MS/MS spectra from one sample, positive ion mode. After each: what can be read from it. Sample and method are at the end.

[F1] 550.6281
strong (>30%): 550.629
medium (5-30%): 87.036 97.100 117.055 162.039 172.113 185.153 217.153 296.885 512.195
Tentative composition C38H80N+. Some main peaks are unassigned, so the spectrum may be mixed. RT 661 s.

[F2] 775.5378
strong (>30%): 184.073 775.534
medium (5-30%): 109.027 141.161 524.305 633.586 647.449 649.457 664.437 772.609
A weak lead: SM 39:7;O4, C44H77N2O8P, [M+H-H2O]+. (p = 0.58). RT 668 s.
Annotated peaks: m/z 775.534 precursor; m/z 664.437 C37H63NO7P+ loss of C7H13N; m/z 649.457 C38H66O6P+ loss of C6H10N2O; m/z 647.449 C37H64N2O5P+ loss of C7H12O2

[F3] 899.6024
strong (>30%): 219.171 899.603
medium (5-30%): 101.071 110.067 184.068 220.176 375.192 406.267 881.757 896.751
Tentative composition C56H83O9+. This ion alone may not settle the call. RT 608 s.

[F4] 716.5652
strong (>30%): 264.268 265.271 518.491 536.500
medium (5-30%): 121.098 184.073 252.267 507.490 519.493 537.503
A weak lead: HexCer 34:1;O3, C40H77NO9, [M+H]+. (p = 0.67). RT 639 s.
Annotated peaks: m/z 536.500 C34H66NO3+ loss of C6H12O6; m/z 518.491 C34H64NO2+ loss of C6H14O7; m/z 507.490 C37H63+; m/z 264.268 C18H34N+; m/z 252.267 C17H34N+

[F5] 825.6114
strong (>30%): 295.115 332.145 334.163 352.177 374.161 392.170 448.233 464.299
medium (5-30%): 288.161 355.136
Tentative composition C46H86N2O8P+. This ion alone may not settle the call. RT 662 s.

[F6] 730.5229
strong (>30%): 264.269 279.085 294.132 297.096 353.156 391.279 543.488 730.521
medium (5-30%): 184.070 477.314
Tentative composition C44H68N5O4+. This scan alone may not settle the call. (p = 0.71). RT 669 s.
Annotated peaks: m/z 730.521 precursor; m/z 297.096 C15H13N4O3+; m/z 294.132 C16H16N5O+; m/z 279.085 C15H11N4O2+; m/z 264.269 C18H34N+

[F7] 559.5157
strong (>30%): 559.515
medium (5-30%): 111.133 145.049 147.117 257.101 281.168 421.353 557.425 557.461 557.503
Tentative composition C34H68N2NaO2+. This ion alone may not settle the call. RT 635 s.

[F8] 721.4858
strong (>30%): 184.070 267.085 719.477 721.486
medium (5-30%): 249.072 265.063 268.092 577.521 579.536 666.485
No confident formula. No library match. RT 648 s.

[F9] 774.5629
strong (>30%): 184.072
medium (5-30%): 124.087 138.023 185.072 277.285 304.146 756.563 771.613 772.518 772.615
Tentative composition C42H81NO9P+. Likely class: Glycerophospholipids. (p = 0.82). RT 648 s.

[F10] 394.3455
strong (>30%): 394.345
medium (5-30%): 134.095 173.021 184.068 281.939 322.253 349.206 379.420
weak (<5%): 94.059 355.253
Tentatively DODPA, CC(C)(C)CC(C)(C)c1ccc(Nc2ccc(C(C)(C)CC(C)(C)C)cc2)cc1 or a related isomer (C28H43N, [M+H]+). RT 635 s.

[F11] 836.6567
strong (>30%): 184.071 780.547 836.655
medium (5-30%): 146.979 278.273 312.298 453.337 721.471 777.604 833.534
Tentative composition C47H92NNaO7P+. This ion alone may not settle the call. RT 626 s.

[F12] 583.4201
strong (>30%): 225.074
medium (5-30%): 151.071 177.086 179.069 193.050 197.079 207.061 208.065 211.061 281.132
Tentative composition C33H59O8+. This ion alone may not settle the call. (p = 0.64). RT 616 s.
Annotated peaks: m/z 225.074 C11H13O5+; m/z 211.061 C10H11O5+; m/z 197.079 C10H13O4+; m/z 193.050 C10H9O4+; m/z 179.069 C10H11O3+

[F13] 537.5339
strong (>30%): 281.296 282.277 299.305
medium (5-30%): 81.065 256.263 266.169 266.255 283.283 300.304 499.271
Ion C34H69N2O2+, likely [M+H]+ of C34H68N2O2; structure open. Likely class: Fatty Acyls. (p = 0.71). RT 637 s.
Candidates for C34H68N2O2 [M+H]+, with the chance of each: N-[2-(hexadecanoylamino)ethyl]hexadecanamide, CCCCCCCCCCCCCCCC(=O)NCCNC(=O)CCCCCCCCCCCCCCC 38%; 2-hexyl-N-[2-(2-hexyldecanoylamino)ethyl]decanamide, CCCCCCCCC(CCCCCC)C(=O)NCCNC(=O)C(CCCCCC)CCCCCCCC 4%; something else 58%
Annotated peaks: m/z 299.305 C18H39N2O+; m/z 282.277 C18H36NO+; m/z 281.296 C18H37N2+; m/z 256.263 C16H34NO+

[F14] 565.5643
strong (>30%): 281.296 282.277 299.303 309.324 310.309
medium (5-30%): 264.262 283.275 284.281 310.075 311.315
Tentatively N-[2-(hexadecanoylamino)ethyl]octadecanamide, CCCCCCCCCCCCCCCCCC(=O)NCCNC(=O)CCCCCCCCCCCCCCC or a related isomer (C36H72N2O2, [M+H]+). This scan alone may not settle the call. (p = 0.69). RT 636 s.
Candidates for C36H72N2O2 [M+H]+, with the chance of each: N-[2-(hexadecanoylamino)ethyl]octadecanamide, CCCCCCCCCCCCCCCCCC(=O)NCCNC(=O)CCCCCCCCCCCCCCC 69%; something else 31%
Annotated peaks: m/z 310.309 C20H40NO+; m/z 309.324 C20H41N2+; m/z 299.303 C18H39N2O+; m/z 283.275 C17H35N2O+; m/z 282.277 C18H36NO+; m/z 281.296 C18H37N2+

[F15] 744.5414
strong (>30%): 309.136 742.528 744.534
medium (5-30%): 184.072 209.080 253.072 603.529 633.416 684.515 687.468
Mass differences fit C2H4O2 to 684.515. Tentative formulas, best first: C44H74NO8+, score 0.32. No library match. RT 666 s.

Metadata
Organism listed for the study: Homo sapiens
Acquired on: maXis
Preparation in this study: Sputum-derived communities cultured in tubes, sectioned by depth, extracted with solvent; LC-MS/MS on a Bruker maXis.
Run details: material: sputum culture section; treatment: tobramycin
Data set: 3D WinCF Tubes
Accession: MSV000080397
